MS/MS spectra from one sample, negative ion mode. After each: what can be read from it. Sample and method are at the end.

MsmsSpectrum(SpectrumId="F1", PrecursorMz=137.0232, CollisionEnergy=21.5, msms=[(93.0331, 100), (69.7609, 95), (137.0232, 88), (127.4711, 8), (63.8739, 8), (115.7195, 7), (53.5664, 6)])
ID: Likely inorganic or metal-containing ion. This scan alone may not settle the call. The spectrum may be mixed. It comes off at 8.7 min.

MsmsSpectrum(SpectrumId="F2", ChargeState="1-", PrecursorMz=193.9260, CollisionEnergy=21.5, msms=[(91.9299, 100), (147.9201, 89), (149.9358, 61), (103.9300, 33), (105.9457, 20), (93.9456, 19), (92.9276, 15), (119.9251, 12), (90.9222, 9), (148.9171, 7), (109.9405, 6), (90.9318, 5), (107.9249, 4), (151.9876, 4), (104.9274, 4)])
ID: Likely inorganic or metal-containing ion. It comes off at 8.7 min.

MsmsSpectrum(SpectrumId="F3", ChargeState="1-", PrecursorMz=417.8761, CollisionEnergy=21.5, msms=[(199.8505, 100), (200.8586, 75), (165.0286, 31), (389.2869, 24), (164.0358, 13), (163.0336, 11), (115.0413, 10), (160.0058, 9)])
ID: Likely inorganic or metal-containing ion. It comes off at 8.7 min.

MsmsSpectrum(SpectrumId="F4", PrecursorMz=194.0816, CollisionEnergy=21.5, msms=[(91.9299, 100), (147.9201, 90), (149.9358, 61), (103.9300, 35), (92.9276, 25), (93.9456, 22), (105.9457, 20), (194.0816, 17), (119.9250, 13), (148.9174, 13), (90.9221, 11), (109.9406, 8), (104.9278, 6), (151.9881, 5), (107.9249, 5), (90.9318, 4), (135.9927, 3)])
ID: Likely inorganic or metal-containing ion. The spectrum may be mixed. It comes off at 8.7 min.

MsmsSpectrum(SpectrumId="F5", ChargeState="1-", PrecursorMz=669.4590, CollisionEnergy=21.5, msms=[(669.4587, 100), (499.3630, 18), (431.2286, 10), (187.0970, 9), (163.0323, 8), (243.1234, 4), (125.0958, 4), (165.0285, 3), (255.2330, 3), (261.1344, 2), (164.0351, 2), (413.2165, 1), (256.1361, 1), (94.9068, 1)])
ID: Tentative composition C37H65O10-. It comes off at 8.6 min.
Assigned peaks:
- 187.0970 = C9H15O4-
- 243.1234 = C12H19O5-
- 255.2330 = C16H31O2-
- 261.1344 = C12H21O6-
- 431.2286 = C21H35O9-
- 499.3630 = C28H51O7-
- 669.4587 = precursor

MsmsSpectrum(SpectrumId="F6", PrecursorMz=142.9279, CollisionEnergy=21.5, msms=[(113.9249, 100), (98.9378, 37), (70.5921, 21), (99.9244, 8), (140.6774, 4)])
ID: Likely inorganic or metal-containing ion. It comes off at 8.7 min.

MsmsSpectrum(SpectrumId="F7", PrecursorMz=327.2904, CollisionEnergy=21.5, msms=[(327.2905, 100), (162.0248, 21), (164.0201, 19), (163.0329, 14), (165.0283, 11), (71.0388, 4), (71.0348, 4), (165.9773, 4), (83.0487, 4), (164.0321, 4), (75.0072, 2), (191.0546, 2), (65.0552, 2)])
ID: The ion is C20H39O3-. This scan alone may not settle the call. The spectrum may be mixed. It comes off at 8.6 min.

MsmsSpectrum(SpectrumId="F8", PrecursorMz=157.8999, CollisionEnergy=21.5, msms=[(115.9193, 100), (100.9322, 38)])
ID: Likely inorganic or metal-containing ion. It comes off at 8.6 min.

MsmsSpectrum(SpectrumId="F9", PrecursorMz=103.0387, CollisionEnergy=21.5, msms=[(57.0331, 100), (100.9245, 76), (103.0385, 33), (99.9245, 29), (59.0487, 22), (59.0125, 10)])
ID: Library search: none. No confident formula. Neutral losses: CH2O2 to 57.0331. The spectrum may be mixed. It comes off at 8.6 min.

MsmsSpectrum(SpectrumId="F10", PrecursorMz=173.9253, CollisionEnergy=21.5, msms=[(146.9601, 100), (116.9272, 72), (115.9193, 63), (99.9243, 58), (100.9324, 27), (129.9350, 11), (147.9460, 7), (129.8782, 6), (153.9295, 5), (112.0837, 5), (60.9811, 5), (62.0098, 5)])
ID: Likely inorganic or metal-containing ion. It comes off at 8.6 min.

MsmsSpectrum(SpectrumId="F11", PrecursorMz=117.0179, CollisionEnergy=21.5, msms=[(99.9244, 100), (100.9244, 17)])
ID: Likely inorganic or metal-containing ion. This scan alone may not settle the call. The spectrum may be mixed. It comes off at 8.6 min.

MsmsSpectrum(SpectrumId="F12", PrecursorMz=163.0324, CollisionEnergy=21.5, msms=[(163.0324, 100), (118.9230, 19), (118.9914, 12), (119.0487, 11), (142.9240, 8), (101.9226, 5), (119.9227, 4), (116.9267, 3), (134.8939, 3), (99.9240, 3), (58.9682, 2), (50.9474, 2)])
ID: Likely inorganic or metal-containing ion. It comes off at 8.6 min.

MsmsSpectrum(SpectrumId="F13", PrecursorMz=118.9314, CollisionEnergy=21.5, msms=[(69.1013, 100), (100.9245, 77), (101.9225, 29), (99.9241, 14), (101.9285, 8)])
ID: Likely inorganic or metal-containing ion. The spectrum may be mixed. It comes off at 8.6 min.

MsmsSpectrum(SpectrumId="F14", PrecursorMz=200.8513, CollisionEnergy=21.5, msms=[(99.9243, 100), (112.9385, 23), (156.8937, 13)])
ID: Likely inorganic or metal-containing ion. This scan alone may not settle the call. The spectrum may be mixed. It comes off at 8.7 min.

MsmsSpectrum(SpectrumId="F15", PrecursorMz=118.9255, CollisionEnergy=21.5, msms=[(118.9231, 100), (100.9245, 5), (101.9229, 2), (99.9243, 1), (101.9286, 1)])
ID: Likely inorganic or metal-containing ion. It comes off at 8.7 min.

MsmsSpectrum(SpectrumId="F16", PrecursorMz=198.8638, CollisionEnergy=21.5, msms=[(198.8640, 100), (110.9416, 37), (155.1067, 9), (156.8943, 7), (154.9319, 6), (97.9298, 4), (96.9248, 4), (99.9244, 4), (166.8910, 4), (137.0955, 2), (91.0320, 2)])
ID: Likely inorganic or metal-containing ion. The spectrum may be mixed. It comes off at 8.6 min.

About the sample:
Sample origin: Solanum lycopersicum
Acquired on: Thermo Q Exactive Plus Orbitrap
Treatment: control (no waterlogging)
Extract: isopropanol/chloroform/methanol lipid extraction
Material: roots
Strain: Moneymaker
Method: C30 reversed phase, negative mode
Run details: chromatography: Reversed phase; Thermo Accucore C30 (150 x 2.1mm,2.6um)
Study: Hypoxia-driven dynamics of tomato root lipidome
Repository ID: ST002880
